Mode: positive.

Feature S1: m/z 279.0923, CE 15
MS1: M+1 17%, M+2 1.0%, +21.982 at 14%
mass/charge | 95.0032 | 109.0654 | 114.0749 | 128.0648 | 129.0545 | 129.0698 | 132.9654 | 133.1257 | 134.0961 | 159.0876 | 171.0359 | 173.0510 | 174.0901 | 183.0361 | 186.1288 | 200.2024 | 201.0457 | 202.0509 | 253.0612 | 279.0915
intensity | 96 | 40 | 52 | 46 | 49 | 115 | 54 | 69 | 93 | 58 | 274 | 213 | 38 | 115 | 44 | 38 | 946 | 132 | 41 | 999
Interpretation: [M+H]+ of C18H15OP; best candidate, uncertain: Triphenylphosphine oxide, O=P(c1ccccc1)(c1ccccc1)c1ccccc1. Likely class: Benzene and substituted derivatives. This scan alone may not settle the call. (p = 0.57). Observed at 12.4 min.
Candidates for C18H15OP [M+H]+, with the chance of each: Triphenylphosphine oxide, O=P(c1ccccc1)(c1ccccc1)c1ccccc1: 0.57; none of these: 0.43
Fragment ions: m/z 279.0915 precursor; m/z 201.0457 C12H10OP+ loss of C6H6

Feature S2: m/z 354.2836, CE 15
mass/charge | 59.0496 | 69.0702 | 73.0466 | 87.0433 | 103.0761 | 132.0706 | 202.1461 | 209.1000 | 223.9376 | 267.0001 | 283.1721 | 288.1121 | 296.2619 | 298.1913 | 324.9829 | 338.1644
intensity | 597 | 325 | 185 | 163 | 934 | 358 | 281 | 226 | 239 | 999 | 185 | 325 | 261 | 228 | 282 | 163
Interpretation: Best ion formula, uncertain: C17H40NO6+. The call may need more than this one scan. Much of the strong signal is not assigned to this ion. Observed at 12.4 min.

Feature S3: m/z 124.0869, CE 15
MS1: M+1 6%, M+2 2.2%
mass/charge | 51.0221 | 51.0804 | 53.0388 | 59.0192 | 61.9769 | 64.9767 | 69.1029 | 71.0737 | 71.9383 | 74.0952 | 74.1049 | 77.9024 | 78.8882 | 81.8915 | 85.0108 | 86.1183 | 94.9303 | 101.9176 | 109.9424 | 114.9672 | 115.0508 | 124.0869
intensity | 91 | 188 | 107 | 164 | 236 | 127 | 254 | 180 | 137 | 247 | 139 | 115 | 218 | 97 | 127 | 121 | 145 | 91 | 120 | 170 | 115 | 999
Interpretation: Composition C6H10N3+; not identified further. This scan alone may not settle the call. Much of the strong signal is not assigned to this ion. Observed at 12.5 min.

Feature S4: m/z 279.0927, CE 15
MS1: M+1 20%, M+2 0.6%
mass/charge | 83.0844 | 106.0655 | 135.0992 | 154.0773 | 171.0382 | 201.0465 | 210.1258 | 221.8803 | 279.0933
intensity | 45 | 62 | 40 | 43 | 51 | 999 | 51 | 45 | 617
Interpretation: [M+H]+ of C18H15OP; best candidate, uncertain: Triphenylphosphine oxide, O=P(c1ccccc1)(c1ccccc1)c1ccccc1. Likely class: Benzene and substituted derivatives. (p = 0.61). Observed at 12.5 min.
Candidates for C18H15OP [M+H]+, with the chance of each: Triphenylphosphine oxide, O=P(c1ccccc1)(c1ccccc1)c1ccccc1: 0.61; none of these: 0.39
Fragment ions: m/z 279.0933 precursor; m/z 201.0465 C12H10OP+ loss of C6H6

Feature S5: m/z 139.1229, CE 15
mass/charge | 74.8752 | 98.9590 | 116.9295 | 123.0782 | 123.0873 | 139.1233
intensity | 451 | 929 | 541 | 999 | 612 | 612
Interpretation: Composition C8H15N2+; not identified further. This scan alone may not settle the call. Much of the strong signal is not assigned to this ion. The spectrum may be mixed. Observed at 12.6 min.

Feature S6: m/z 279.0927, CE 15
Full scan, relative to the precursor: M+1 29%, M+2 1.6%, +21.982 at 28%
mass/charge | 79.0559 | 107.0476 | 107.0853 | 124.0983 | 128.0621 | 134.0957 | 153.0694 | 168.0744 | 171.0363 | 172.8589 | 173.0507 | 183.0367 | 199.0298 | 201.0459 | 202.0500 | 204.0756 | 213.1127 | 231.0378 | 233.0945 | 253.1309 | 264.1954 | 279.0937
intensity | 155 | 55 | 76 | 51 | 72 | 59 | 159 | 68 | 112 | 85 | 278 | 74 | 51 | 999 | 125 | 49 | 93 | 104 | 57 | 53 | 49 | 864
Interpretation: [M+H]+ of C18H15OP; best candidate, uncertain: Triphenylphosphine oxide, O=P(c1ccccc1)(c1ccccc1)c1ccccc1. Likely class: Benzene and substituted derivatives. (p = 0.61). Observed at 12.6 min.
Candidates for C18H15OP [M+H]+, with the chance of each: Triphenylphosphine oxide, O=P(c1ccccc1)(c1ccccc1)c1ccccc1: 0.61; none of these: 0.39
Fragment ions: m/z 279.0937 precursor; m/z 201.0459 C12H10OP+ loss of C6H6; m/z 199.0298 C12H8OP+ loss of C6H8

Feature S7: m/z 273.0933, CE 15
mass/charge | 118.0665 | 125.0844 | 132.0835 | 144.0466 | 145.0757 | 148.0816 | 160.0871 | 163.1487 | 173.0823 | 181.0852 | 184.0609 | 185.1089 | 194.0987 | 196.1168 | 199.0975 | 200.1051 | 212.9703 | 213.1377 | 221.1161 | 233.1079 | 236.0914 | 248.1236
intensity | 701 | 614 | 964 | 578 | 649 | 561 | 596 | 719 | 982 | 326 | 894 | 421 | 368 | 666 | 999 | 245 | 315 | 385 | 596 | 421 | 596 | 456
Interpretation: No confident match or formula. The spectrum may be mixed. Observed at 12.6 min.

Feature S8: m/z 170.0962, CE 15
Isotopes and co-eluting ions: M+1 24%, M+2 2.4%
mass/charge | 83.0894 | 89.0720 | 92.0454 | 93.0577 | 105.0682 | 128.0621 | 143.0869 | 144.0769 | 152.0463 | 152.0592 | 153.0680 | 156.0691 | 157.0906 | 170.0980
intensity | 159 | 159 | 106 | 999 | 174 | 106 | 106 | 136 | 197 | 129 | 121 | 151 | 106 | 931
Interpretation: Composition C12H12N+; not identified further. Observed at 12.7 min.

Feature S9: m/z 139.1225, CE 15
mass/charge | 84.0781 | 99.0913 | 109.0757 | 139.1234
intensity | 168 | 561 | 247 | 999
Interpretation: Ion C8H15N2+, likely [M+H]+ of C8H14N2; structure open. (p = 0.79) The spectrum may be mixed. Observed at 12.7 min.
Candidates for C8H14N2 [M+H]+, with the chance of each: 2,3-bis(ethenyl)piperazine, C=CC1NCCNC1C=C: 0.07; N-methyl-1-prop-1-en-2-ylpyrrolidin-2-imine, C=C(C)N1CCCC1=NC: 0.04; none of these: 0.89
Fragment ions: m/z 139.1234 precursor; m/z 109.0757 C6H9N2+ loss of C2H6; m/z 99.0913 C5H11N2+ loss of C3H4

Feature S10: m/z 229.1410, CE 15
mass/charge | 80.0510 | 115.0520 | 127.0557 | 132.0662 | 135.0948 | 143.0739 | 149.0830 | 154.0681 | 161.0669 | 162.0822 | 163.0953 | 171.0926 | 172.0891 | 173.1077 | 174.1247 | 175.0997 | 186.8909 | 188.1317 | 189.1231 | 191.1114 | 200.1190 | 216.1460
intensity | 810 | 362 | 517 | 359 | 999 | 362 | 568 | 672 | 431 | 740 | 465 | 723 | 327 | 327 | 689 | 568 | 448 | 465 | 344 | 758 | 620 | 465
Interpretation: Unknown. The spectrum may be mixed. Observed at 12.7 min.

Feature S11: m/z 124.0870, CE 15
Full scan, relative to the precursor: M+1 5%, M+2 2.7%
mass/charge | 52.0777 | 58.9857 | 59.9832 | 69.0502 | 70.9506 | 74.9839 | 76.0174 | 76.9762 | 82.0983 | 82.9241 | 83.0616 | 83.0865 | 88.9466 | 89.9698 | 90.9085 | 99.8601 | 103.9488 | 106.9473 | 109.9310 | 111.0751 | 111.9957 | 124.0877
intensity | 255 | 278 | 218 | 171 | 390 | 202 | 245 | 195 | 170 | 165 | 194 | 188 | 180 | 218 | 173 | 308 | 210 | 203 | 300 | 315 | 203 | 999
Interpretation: Composition C6H10N3+; not identified further. This scan alone may not settle the call. Much of the strong signal is not assigned to this ion. Observed at 12.7 min.

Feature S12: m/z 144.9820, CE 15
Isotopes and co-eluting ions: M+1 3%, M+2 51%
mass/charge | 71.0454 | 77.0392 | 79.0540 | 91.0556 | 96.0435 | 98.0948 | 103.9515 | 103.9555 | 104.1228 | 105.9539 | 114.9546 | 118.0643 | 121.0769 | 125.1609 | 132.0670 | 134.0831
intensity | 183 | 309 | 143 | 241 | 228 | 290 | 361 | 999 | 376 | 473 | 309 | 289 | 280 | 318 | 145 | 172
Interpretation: Unassigned. Observed at 12.7 min.

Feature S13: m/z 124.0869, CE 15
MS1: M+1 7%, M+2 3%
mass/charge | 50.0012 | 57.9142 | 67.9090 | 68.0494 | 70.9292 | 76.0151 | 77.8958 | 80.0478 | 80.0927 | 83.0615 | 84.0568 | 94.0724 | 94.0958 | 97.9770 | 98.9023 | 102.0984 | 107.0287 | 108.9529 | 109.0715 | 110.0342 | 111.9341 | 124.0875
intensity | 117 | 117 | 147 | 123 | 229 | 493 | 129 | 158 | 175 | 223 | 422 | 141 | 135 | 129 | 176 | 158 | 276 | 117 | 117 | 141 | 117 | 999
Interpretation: Composition C6H10N3+; not identified further. This scan alone may not settle the call. Much of the strong signal is not assigned to this ion. Observed at 12.9 min.

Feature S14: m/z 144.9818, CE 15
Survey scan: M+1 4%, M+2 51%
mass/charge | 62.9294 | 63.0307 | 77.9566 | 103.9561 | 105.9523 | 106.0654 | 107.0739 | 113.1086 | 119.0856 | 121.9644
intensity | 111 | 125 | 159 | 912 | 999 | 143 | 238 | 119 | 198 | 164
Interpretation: Unknown. Observed at 12.9 min.

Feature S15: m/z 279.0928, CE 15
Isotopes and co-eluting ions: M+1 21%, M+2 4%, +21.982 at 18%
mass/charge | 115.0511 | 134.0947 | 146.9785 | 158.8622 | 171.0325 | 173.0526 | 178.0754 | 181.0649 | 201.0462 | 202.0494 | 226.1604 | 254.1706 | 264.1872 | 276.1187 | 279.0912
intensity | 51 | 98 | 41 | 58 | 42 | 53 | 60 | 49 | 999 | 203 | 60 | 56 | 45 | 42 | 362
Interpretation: [M+H]+ of C18H15OP; best candidate, uncertain: Triphenylphosphine oxide, O=P(c1ccccc1)(c1ccccc1)c1ccccc1. Likely class: Benzene and substituted derivatives. (p = 0.61). Observed at 12.9 min.
Candidates for C18H15OP [M+H]+, with the chance of each: Triphenylphosphine oxide, O=P(c1ccccc1)(c1ccccc1)c1ccccc1: 0.61; none of these: 0.39
Fragment ions: m/z 279.0912 precursor; m/z 201.0462 C12H10OP+ loss of C6H6

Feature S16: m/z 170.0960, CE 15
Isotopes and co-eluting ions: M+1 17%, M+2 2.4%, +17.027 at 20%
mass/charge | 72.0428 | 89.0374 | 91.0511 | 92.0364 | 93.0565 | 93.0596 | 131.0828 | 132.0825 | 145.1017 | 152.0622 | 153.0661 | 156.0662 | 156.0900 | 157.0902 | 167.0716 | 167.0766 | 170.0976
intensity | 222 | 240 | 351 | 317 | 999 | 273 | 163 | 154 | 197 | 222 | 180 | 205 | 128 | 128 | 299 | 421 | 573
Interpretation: Best ion formula, uncertain: C12H12N+. Much of the strong signal is not assigned to this ion. Observed at 13.0 min.

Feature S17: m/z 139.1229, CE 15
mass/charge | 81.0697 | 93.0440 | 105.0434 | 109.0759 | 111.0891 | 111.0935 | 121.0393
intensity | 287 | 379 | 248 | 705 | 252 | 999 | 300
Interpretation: Best ion formula, uncertain: C8H15N2+. Much of the strong signal is not assigned to this ion. The spectrum may be mixed. Observed at 13.0 min.

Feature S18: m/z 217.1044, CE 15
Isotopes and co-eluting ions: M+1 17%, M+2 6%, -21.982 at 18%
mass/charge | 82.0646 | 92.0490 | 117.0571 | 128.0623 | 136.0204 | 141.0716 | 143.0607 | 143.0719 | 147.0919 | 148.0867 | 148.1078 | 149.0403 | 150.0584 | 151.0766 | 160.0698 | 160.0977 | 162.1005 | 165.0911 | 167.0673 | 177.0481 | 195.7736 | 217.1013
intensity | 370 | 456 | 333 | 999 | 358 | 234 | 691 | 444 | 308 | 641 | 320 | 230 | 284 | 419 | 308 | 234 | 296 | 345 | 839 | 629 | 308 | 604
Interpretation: Not annotated. Observed at 13.0 min.

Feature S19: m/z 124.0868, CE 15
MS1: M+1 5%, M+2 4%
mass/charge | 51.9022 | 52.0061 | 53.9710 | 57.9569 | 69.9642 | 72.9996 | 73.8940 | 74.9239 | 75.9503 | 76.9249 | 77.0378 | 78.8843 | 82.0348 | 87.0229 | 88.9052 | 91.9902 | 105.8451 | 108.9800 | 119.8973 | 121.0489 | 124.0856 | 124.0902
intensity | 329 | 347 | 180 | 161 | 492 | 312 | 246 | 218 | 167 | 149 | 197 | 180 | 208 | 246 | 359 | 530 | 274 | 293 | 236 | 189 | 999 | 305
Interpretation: Best ion formula, uncertain: C6H10N3+. This scan alone may not settle the call. Much of the strong signal is not assigned to this ion. Observed at 13.0 min.

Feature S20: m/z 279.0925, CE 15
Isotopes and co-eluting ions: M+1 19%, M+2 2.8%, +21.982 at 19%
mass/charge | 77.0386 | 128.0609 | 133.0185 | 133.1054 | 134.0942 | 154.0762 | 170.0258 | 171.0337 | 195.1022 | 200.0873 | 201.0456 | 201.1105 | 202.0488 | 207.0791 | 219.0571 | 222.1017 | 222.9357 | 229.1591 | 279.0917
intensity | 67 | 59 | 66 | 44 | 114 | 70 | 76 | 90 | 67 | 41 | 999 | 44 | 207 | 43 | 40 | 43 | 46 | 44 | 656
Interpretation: [M+H]+ of C18H15OP; best candidate, uncertain: Triphenylphosphine oxide, O=P(c1ccccc1)(c1ccccc1)c1ccccc1. Likely class: Benzene and substituted derivatives. (p = 0.61). Observed at 13.0 min.
Candidates for C18H15OP [M+H]+, with the chance of each: Triphenylphosphine oxide, O=P(c1ccccc1)(c1ccccc1)c1ccccc1: 0.61; none of these: 0.39
Fragment ions: m/z 279.0917 precursor; m/z 201.0456 C12H10OP+ loss of C6H6

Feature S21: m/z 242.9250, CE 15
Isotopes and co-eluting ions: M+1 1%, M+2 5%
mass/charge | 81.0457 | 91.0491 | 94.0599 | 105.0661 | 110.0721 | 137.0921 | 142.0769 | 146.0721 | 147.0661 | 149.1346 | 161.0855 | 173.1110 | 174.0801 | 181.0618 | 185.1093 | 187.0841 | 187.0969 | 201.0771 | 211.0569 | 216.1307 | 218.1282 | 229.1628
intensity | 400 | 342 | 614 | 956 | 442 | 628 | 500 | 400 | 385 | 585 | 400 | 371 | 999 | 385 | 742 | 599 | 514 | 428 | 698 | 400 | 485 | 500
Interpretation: No annotation. Observed at 13.1 min.

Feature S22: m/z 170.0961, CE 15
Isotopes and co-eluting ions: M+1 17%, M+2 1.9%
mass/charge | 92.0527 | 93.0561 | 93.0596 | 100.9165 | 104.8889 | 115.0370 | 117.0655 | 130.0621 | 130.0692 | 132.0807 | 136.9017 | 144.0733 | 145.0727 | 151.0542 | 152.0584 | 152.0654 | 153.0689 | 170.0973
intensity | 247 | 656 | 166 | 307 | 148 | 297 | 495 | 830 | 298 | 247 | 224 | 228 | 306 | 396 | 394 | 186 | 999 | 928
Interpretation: Unknown. Observed at 13.1 min.

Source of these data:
MS platform: Waters SYNAPT G2-S
